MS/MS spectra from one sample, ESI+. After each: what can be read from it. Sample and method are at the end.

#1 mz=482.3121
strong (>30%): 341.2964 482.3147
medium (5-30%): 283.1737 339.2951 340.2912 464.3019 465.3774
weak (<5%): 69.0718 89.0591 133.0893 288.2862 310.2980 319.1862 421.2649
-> Neutral losses: H2O to 464.3019, C2H8NO4P to 341.2964. No formula scored well. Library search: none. Observed at 1.9 min.

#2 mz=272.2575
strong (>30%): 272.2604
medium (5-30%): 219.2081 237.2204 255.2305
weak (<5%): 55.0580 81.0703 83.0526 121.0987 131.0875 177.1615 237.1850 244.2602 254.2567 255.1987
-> Composition C16H34NO2+; not identified further. Observed at 1.7 min.

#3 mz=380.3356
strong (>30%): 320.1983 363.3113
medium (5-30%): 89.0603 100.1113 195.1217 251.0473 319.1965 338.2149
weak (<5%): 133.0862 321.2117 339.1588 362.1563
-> Neutral losses: NH3 to 363.3113. Fragments with one fitting formula: 100.1113 C6H14N+, 89.0603 C4H9O2+. No formula scored well. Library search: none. Observed at 1.9 min.

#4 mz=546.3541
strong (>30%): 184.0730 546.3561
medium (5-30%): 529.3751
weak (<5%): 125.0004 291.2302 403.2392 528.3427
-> Likely formula C28H52NO7P ([M+H]+, ion C28H53NO7P+). Likely class: Glycerophospholipids. Observed at 1.5 min.
Peak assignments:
184.0730 C5H15NO4P+
528.3427 C28H51NO6P+
546.3561 C28H53NO7P+ (precursor)

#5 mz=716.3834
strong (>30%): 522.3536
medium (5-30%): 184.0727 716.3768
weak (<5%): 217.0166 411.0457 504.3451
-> Formula candidates: C35H58NO14+, score 0.10. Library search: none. Observed at 1.8 min.

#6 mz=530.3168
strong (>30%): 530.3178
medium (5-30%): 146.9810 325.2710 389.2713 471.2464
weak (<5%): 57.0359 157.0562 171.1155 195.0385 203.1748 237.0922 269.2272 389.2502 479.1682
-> Neutral losses: C3H9N to 471.2464. No formula scored well. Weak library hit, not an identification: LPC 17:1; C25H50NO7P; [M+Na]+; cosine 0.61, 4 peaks. Observed at 1.4 min.

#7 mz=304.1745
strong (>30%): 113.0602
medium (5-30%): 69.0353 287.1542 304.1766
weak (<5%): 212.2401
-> [M+NH4]+ of C14H22O6, probably C=C(C)C(=O)OCCOCCOCCOC(=O)C(=C)C. Likely class: Carboxylic acids and derivatives. Observed at 1.4 min.
Candidates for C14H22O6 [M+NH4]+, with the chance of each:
C=C(C)C(=O)OCCOCCOCCOC(=O)C(=C)C 75%
other 25%
Peak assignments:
113.0602 C6H9O2+
304.1766 C14H26NO6+ (precursor)

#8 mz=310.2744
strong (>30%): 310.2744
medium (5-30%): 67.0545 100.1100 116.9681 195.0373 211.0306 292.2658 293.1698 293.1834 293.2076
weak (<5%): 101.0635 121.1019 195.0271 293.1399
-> Best ion formula, uncertain: C19H36NO2+. This scan alone may not settle the call. Observed at 2.0 min.

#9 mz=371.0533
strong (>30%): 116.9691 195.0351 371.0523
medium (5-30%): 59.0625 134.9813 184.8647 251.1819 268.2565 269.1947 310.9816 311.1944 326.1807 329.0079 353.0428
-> Neutral losses: H2O to 353.0428, C3H6 to 329.0079. No formula scored well. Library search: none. Observed at 1.5 min.

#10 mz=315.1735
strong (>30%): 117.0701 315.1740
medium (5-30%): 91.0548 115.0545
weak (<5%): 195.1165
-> Best ion formula, uncertain: C23H23O+. Observed at 1.6 min.
Peak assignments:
91.0548 C7H7+
115.0545 C9H7+
117.0701 C9H9+
195.1165 C15H15+
315.1740 C23H23O+ (precursor)

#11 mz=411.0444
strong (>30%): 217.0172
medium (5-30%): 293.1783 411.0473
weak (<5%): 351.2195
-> Formula candidates: C10H21O13P2+, score 0.17. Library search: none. Observed at 1.6 min.

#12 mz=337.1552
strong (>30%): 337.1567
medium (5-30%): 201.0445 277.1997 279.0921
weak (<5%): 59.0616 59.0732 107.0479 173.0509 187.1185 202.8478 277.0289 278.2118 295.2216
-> Best ion formula, uncertain: C23H22NaO+. This ion alone may not settle the call. Observed at 1.6 min.

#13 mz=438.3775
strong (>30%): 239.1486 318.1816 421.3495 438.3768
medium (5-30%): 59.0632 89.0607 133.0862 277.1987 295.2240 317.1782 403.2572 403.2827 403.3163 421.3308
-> Best ion formula, uncertain: C23H52NO6+. Observed at 1.6 min.

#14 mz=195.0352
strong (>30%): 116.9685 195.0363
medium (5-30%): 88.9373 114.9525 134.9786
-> Likely inorganic or metal-containing ion. Observed at 1.5 min.

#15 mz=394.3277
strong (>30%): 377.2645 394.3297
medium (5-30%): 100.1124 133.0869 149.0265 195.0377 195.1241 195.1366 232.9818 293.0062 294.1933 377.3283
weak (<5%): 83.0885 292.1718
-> Fragments with one fitting formula: 133.0869 C6H13O3+, 100.1124 C6H14N+. No formula scored well. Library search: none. Observed at 1.4 min.

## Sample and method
Organism: Homo sapiens
Sample metadata: method: positive mode QTOF; material: cultured liver cells; strain: Huh-7
Dataset: Metabolomics Workbench ST000665 - GNPS - Nonalcoholic fatty liver disease (NAFLD) Studies
Accession: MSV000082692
